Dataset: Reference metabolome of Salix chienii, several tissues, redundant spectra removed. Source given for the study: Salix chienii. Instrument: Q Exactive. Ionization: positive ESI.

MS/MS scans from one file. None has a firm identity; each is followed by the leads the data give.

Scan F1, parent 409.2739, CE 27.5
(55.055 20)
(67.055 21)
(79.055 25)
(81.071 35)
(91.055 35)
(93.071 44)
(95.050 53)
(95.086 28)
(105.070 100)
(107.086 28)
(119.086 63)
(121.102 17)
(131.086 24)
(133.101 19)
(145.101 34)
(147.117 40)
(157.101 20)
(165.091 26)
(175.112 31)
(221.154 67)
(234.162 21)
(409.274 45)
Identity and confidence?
Ion C27H37O3+, likely [M+H]+ of C27H36O3; structure open. Confidence 0.81.
Candidates for C27H36O3 [M+H]+, with the chance of each: Apo-10'-violaxanthal, CC(C=CC=O)=CC=CC=C(C)C=CC=C(C)C=CC12OC1(C)CC(O)CC2(C)C (0.23) | CC(C=CC=O)=CC=CC=C(C)C=CC=C(C)C1C=C2C(C)(C)CC(O)CC2(C)O1 (in silico) (0.05) | CC(=O)CCCC(C)(C)C(=O)C=CC(C)=CC=CC(C)=CC=CC=C(C)C=CC=O (0.03) | none of these (0.69)
Fragment ions: m/z 55.055 C4H7+ | m/z 67.055 C5H7+ | m/z 79.055 C6H7+ | m/z 81.071 C6H9+ | m/z 91.055 C7H7+ | m/z 93.071 C7H9+ | m/z 95.050 C6H7O+ | m/z 95.086 C7H11+ | m/z 105.070 C8H9+ | m/z 107.086 C8H11+ | m/z 119.086 C9H11+ | m/z 121.102 C9H13+ | m/z 131.086 C10H11+ | m/z 133.101 C10H13+ | m/z 145.101 C11H13+ | m/z 147.117 C11H15+ | m/z 157.101 C12H13+ | m/z 165.091 C10H13O2+ | m/z 175.112 C12H15O+ | m/z 221.154 C14H21O2+ | m/z 234.162 C15H22O2+• | m/z 409.274 C27H37O3+ precursor

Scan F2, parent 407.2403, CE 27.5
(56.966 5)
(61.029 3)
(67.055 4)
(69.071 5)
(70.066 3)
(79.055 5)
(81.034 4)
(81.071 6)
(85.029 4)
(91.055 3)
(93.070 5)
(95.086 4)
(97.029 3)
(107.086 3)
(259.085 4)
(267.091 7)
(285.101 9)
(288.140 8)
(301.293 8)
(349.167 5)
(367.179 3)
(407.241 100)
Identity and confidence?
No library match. Formula: undetermined. Fragments with one fitting formula: 107.086 C8H11+, 97.029 C5H5O2+, 95.086 C7H11+, 93.070 C7H9+, 91.055 C7H7+, 85.029 C4H5O2+, 81.071 C6H9+, 81.034 C5H5O+, 79.055 C6H7+, 70.066 C4H8N+, 69.071 C5H9+, 67.055 C5H7+, 61.029 C2H5O2+.

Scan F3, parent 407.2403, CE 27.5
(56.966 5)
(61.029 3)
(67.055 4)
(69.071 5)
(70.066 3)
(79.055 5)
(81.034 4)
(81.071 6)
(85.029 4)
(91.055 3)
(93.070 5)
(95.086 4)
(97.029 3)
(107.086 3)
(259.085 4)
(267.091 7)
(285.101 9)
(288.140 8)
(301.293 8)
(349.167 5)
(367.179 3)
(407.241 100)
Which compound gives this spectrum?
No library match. Formula: undetermined. Fragments with one fitting formula: 107.086 C8H11+, 97.029 C5H5O2+, 95.086 C7H11+, 93.070 C7H9+, 91.055 C7H7+, 85.029 C4H5O2+, 81.071 C6H9+, 81.034 C5H5O+, 79.055 C6H7+, 70.066 C4H8N+, 69.071 C5H9+, 67.055 C5H7+, 61.029 C2H5O2+.

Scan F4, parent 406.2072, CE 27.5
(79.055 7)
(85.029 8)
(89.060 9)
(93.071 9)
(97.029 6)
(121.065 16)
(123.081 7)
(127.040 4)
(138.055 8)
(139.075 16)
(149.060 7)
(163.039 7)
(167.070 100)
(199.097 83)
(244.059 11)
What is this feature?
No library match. Formula candidates: C18H32NO9+ (97% of fragment height). Top candidate: [M+NH4]+ of C18H28O9. Assuming C18H32NO9+: fragments: 199.097 C10H15O4+, 167.070 C9H11O3+, 163.039 C9H7O3+, 149.060 C9H9O2+, 139.075 C8H11O2+, 127.040 C6H7O3+, 123.081 C8H11O+, 121.065 C8H9O+, 97.029 C5H5O2+, 93.071 C7H9+, 89.060 C4H9O2+, 85.029 C4H5O2+, 79.055 C6H7+.

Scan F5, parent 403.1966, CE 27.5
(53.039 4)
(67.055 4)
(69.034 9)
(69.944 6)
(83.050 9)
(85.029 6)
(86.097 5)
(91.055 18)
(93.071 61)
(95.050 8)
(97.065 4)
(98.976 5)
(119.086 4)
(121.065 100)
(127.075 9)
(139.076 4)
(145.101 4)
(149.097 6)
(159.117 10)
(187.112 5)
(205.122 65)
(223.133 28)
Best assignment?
Ion C19H31O9+, likely [M+H]+ of C19H30O9; structure open. Confidence 0.81.
Fragment ions: m/z 53.039 C4H5+ | m/z 67.055 C5H7+ | m/z 69.034 C4H5O+ | m/z 83.050 C5H7O+ | m/z 85.029 C4H5O2+ | m/z 91.055 C7H7+ | m/z 93.071 C7H9+ | m/z 95.050 C6H7O+ | m/z 97.065 C6H9O+ | m/z 119.086 C9H11+ | m/z 121.065 C8H9O+ | m/z 127.075 C7H11O2+ | m/z 139.076 C8H11O2+ | m/z 145.101 C11H13+ | m/z 149.097 C10H13O+ | m/z 159.117 C12H15+ | m/z 187.112 C13H15O+ | m/z 205.122 C13H17O2+ | m/z 223.133 C13H19O3+

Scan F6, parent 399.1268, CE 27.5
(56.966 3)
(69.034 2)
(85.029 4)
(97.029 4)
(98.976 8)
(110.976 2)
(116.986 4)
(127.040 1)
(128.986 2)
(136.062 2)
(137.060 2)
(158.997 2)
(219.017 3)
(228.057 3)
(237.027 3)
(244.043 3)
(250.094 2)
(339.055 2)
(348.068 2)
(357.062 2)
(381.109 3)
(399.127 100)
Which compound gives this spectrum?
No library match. Formula: undetermined. Fragments with one fitting formula: 136.062 C5H6N5+, 127.040 C6H7O3+, 97.029 C5H5O2+, 85.029 C4H5O2+, 69.034 C4H5O+.

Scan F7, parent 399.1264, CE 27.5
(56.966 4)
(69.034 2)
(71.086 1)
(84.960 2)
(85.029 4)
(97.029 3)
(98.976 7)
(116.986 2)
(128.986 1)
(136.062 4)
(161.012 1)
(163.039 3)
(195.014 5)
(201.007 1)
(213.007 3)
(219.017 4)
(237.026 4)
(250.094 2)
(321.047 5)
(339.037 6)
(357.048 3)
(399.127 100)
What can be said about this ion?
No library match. Formula: undetermined. Fragments with one fitting formula: 97.029 C5H5O2+, 85.029 C4H5O2+, 71.086 C5H11+, 69.034 C4H5O+.

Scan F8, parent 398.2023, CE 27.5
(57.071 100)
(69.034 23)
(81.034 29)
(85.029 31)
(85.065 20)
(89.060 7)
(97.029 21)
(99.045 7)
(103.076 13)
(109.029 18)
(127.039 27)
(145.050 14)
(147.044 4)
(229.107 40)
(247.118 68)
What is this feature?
Tentative composition C16H32NO10+. This spectrum alone may not be enough to confirm it. Confidence 0.69.
Fragment ions: m/z 57.071 C4H9+ | m/z 69.034 C4H5O+ | m/z 81.034 C5H5O+ | m/z 85.029 C4H5O2+ | m/z 85.065 C5H9O+ | m/z 89.060 C4H9O2+ | m/z 97.029 C5H5O2+ | m/z 99.045 C5H7O2+ | m/z 103.076 C5H11O2+ | m/z 109.029 C6H5O2+ | m/z 127.039 C6H7O3+ | m/z 145.050 C6H9O4+ | m/z 147.044 C9H7O2+ | m/z 247.118 C11H19O6+

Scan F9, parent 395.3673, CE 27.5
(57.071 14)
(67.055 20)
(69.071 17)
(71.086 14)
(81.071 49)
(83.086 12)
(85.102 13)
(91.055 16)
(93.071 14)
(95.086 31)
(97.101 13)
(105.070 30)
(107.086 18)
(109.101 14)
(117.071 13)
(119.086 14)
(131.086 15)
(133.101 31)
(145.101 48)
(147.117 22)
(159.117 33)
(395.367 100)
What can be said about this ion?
Ion C29H47+, likely [M+H-2H2O]+ of C29H50O2; structure open. Class: Steroids and steroid derivatives. Confidence 0.86.
Fragment ions: m/z 57.071 C4H9+ | m/z 67.055 C5H7+ | m/z 69.071 C5H9+ | m/z 71.086 C5H11+ | m/z 81.071 C6H9+ | m/z 83.086 C6H11+ | m/z 85.102 C6H13+ | m/z 91.055 C7H7+ | m/z 93.071 C7H9+ | m/z 95.086 C7H11+ | m/z 97.101 C7H13+ | m/z 105.070 C8H9+ | m/z 107.086 C8H11+ | m/z 109.101 C8H13+ | m/z 117.071 C9H9+ | m/z 119.086 C9H11+ | m/z 131.086 C10H11+ | m/z 133.101 C10H13+ | m/z 145.101 C11H13+ | m/z 147.117 C11H15+ | m/z 159.117 C12H15+ | m/z 395.367 C29H47+ precursor

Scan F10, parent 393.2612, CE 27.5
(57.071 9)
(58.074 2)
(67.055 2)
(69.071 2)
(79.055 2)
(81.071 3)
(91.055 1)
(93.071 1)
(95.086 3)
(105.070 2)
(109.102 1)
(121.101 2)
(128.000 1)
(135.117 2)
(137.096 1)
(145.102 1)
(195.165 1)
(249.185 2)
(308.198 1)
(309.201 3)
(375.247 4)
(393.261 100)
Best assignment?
Tentative composition C21H38NaO5+. Confidence 0.68.
Fragment ions: m/z 57.071 C4H9+ | m/z 67.055 C5H7+ | m/z 69.071 C5H9+ | m/z 79.055 C6H7+ | m/z 81.071 C6H9+ | m/z 91.055 C7H7+ | m/z 93.071 C7H9+ | m/z 95.086 C7H11+ | m/z 105.070 C8H9+ | m/z 109.102 C8H13+ | m/z 121.101 C9H13+ | m/z 135.117 C10H15+ | m/z 137.096 C9H13O+ | m/z 145.102 C11H13+ | m/z 249.185 C16H25O2+ | m/z 393.261 C21H38NaO5+ precursor

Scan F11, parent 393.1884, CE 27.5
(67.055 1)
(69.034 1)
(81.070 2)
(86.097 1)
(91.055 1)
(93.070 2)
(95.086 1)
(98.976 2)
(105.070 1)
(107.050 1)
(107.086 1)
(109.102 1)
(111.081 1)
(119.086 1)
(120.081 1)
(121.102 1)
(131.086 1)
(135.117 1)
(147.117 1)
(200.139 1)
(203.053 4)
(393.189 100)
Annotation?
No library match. Formula: undetermined. Fragments with one fitting formula: 147.117 C11H15+, 135.117 C10H15+, 131.086 C10H11+, 121.102 C9H13+, 120.081 C8H10N+, 119.086 C9H11+, 111.081 C7H11O+, 109.102 C8H13+, 107.086 C8H11+, 107.050 C7H7O+, 105.070 C8H9+, 95.086 C7H11+, 93.070 C7H9+, 91.055 C7H7+, 86.097 C5H12N+, 81.070 C6H9+, 69.034 C4H5O+, 67.055 C5H7+.

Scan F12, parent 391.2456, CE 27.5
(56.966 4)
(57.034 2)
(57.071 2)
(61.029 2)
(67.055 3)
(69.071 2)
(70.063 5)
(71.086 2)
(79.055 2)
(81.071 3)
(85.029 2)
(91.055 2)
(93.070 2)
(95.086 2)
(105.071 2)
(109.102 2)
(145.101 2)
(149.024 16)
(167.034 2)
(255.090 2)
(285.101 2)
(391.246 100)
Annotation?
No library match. Formula: undetermined. Fragments with one fitting formula: 145.101 C11H13+, 109.102 C8H13+, 105.071 C8H9+, 95.086 C7H11+, 93.070 C7H9+, 91.055 C7H7+, 85.029 C4H5O2+, 81.071 C6H9+, 79.055 C6H7+, 71.086 C5H11+, 69.071 C5H9+, 67.055 C5H7+, 61.029 C2H5O2+, 57.071 C4H9+, 57.034 C3H5O+.

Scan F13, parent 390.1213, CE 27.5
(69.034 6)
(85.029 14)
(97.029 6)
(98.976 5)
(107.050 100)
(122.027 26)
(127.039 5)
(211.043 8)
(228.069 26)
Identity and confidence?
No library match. Formula candidates: C16H24NO8S+ (87% of fragment height). Assuming C16H24NO8S+: fragment formulas: 228.069 C10H14NO3S+, 211.043 C10H11O3S+, 127.039 C6H7O3+, 107.050 C7H7O+, 98.976 H3O4S+, 97.029 C5H5O2+, 85.029 C4H5O2+, 69.034 C4H5O+. Neutral losses: C6H10O5 to 228.069.

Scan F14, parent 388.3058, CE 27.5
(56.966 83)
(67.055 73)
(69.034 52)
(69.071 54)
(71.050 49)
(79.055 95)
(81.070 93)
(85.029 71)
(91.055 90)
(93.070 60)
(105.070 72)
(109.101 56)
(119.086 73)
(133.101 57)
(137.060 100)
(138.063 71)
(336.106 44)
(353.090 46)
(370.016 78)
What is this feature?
Tentative composition C21H42NO5+. Confidence 0.90.
Fragment ions: m/z 67.055 C5H7+ | m/z 69.034 C4H5O+ | m/z 69.071 C5H9+ | m/z 71.050 C4H7O+ | m/z 79.055 C6H7+ | m/z 81.070 C6H9+ | m/z 85.029 C4H5O2+ | m/z 91.055 C7H7+ | m/z 93.070 C7H9+ | m/z 105.070 C8H9+ | m/z 109.101 C8H13+ | m/z 119.086 C9H11+ | m/z 133.101 C10H13+ | m/z 137.060 C8H9O2+

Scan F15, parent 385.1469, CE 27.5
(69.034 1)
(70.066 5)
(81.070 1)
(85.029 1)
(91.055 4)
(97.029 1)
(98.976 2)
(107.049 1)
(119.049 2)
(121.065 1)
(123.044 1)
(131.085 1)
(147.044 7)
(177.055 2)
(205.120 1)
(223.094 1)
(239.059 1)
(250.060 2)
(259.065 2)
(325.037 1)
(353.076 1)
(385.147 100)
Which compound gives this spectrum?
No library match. Formula: undetermined. Neutral losses: C6H10O5 to 223.094. Fragments with one fitting formula: 131.085 C10H11+, 123.044 C7H7O2+, 107.049 C7H7O+, 97.029 C5H5O2+, 91.055 C7H7+, 85.029 C4H5O2+, 81.070 C6H9+, 70.066 C4H8N+, 69.034 C4H5O+.

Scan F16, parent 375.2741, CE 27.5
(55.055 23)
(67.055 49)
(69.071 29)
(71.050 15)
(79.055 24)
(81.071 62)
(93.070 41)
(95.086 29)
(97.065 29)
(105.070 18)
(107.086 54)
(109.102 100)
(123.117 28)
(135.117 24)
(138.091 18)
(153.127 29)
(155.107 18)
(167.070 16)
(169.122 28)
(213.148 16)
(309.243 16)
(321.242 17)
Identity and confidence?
Ion C20H39O6+, likely [M+H]+ of C20H38O6; structure open. Confidence 0.83.
Fragment ions: m/z 55.055 C4H7+ | m/z 67.055 C5H7+ | m/z 69.071 C5H9+ | m/z 71.050 C4H7O+ | m/z 79.055 C6H7+ | m/z 81.071 C6H9+ | m/z 93.070 C7H9+ | m/z 95.086 C7H11+ | m/z 97.065 C6H9O+ | m/z 105.070 C8H9+ | m/z 107.086 C8H11+ | m/z 109.102 C8H13+ | m/z 123.117 C9H15+ | m/z 135.117 C10H15+ | m/z 153.127 C10H17O+ | m/z 155.107 C9H15O2+ | m/z 167.070 C9H11O3+ | m/z 169.122 C10H17O2+ | m/z 213.148 C12H21O3+ | m/z 309.243 C19H33O3+ (loss of CH6O3) | m/z 321.242 C20H33O3+ (loss of 3 H2O)

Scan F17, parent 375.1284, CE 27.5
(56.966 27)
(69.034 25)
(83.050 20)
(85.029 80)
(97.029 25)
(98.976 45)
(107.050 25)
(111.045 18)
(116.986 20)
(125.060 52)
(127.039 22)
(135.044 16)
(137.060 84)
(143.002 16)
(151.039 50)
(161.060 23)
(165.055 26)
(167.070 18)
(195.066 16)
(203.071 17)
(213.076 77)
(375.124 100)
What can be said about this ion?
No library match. Formula candidates: C16H23O10+ (82% of fragment height). Top candidate: [M+H]+ of C16H22O10. Assuming C16H23O10+: fragment formulas: 213.076 C10H13O5+, 203.071 C12H11O3+, 195.066 C10H11O4+, 167.070 C9H11O3+, 165.055 C9H9O3+, 161.060 C10H9O2+, 151.039 C8H7O3+, 137.060 C8H9O2+, 135.044 C8H7O2+, 127.039 C6H7O3+, 125.060 C7H9O2+, 111.045 C6H7O2+, 107.050 C7H7O+, 97.029 C5H5O2+, 85.029 C4H5O2+, 83.050 C5H7O+, 69.034 C4H5O+. Neutral losses: C6H10O5 to 213.076, C6H12O6 to 195.066.

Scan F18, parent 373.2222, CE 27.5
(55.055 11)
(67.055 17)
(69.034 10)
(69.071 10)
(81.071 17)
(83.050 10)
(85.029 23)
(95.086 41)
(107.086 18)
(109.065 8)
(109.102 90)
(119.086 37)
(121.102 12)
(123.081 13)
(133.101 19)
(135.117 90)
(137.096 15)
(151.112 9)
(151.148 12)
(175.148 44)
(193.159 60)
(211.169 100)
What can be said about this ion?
Ion C19H33O7+, likely [M+H]+ of C19H32O7; structure open. Class: Fatty Acyls. Confidence 0.97.
Candidates for C19H32O7 [M+H]+, with the chance of each: CC1=CC(=O)CC(C)(C)C1CCC(C)OC1OC(CO)C(O)C(O)C1O (0.12) | none of these (0.88)
Fragment ions: m/z 55.055 C4H7+ | m/z 67.055 C5H7+ | m/z 69.034 C4H5O+ | m/z 69.071 C5H9+ | m/z 81.071 C6H9+ | m/z 83.050 C5H7O+ | m/z 85.029 C4H5O2+ | m/z 95.086 C7H11+ | m/z 107.086 C8H11+ | m/z 109.065 C7H9O+ | m/z 109.102 C8H13+ | m/z 119.086 C9H11+ | m/z 121.102 C9H13+ | m/z 123.081 C8H11O+ | m/z 133.101 C10H13+ | m/z 135.117 C10H15+ | m/z 137.096 C9H13O+ | m/z 151.112 C10H15O+ | m/z 151.148 C11H19+ | m/z 175.148 C13H19+ | m/z 193.159 C13H21O+ | m/z 211.169 C13H23O2+

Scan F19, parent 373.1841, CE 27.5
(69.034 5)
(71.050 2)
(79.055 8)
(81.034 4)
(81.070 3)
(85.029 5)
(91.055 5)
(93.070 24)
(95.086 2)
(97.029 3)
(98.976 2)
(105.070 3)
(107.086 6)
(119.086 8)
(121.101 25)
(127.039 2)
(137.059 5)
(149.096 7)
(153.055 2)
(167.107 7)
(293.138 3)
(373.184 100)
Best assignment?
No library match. Formula candidates: C18H29O8+ (97% of fragment height); C22H29O3S+ (93% of fragment height). Top candidate: [M+H]+ of C18H28O8. Assuming C18H29O8+: assigned ions: 293.138 C16H21O5+, 167.107 C10H15O2+, 153.055 C8H9O3+, 149.096 C10H13O+, 137.059 C8H9O2+, 127.039 C6H7O3+, 121.101 C9H13+, 119.086 C9H11+, 107.086 C8H11+, 105.070 C8H9+, 97.029 C5H5O2+, 95.086 C7H11+, 93.070 C7H9+, 91.055 C7H7+, 85.029 C4H5O2+, 81.070 C6H9+, 81.034 C5H5O+, 79.055 C6H7+, 71.050 C4H7O+, 69.034 C4H5O+.

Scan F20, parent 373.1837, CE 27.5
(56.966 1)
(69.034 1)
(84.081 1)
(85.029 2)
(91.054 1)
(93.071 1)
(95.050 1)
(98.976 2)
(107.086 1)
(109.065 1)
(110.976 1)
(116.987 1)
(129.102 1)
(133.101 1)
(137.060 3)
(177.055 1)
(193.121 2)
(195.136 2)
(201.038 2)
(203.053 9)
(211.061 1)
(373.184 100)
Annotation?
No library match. Formula: undetermined. Neutral losses: C6H12O6 to 193.121. Fragments with one fitting formula: 133.101 C10H13+, 129.102 C6H13N2O+, 109.065 C7H9O+, 107.086 C8H11+, 95.050 C6H7O+, 93.071 C7H9+, 91.054 C7H7+, 85.029 C4H5O2+, 84.081 C5H10N+, 69.034 C4H5O+.

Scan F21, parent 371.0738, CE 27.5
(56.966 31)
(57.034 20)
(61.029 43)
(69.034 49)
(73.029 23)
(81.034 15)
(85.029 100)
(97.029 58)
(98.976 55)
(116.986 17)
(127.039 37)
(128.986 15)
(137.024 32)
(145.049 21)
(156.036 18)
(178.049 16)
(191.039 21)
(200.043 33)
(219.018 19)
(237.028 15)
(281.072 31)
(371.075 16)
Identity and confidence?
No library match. Formula: undetermined. Fragments with one fitting formula: 127.039 C6H7O3+, 97.029 C5H5O2+, 85.029 C4H5O2+, 81.034 C5H5O+, 73.029 C3H5O2+, 69.034 C4H5O+, 57.034 C3H5O+.

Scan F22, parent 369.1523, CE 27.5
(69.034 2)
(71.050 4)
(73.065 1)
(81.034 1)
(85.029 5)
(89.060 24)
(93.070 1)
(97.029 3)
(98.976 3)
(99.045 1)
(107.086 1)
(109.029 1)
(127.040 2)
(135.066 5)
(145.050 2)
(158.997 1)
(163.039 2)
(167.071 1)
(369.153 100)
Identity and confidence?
Tentative composition C16H26NaO8+. Confidence 0.68.
Fragment ions: m/z 69.034 C4H5O+ | m/z 71.050 C4H7O+ | m/z 73.065 C4H9O+ | m/z 81.034 C5H5O+ | m/z 85.029 C4H5O2+ | m/z 89.060 C4H9O2+ | m/z 93.070 C7H9+ | m/z 97.029 C5H5O2+ | m/z 99.045 C5H7O2+ | m/z 107.086 C8H11+ | m/z 109.029 C6H5O2+ | m/z 127.040 C6H7O3+ | m/z 135.066 C5H11O4+ | m/z 145.050 C6H9O4+ | m/z 163.039 C9H7O3+ | m/z 167.071 C9H11O3+ | m/z 369.153 C16H26NaO8+ precursor
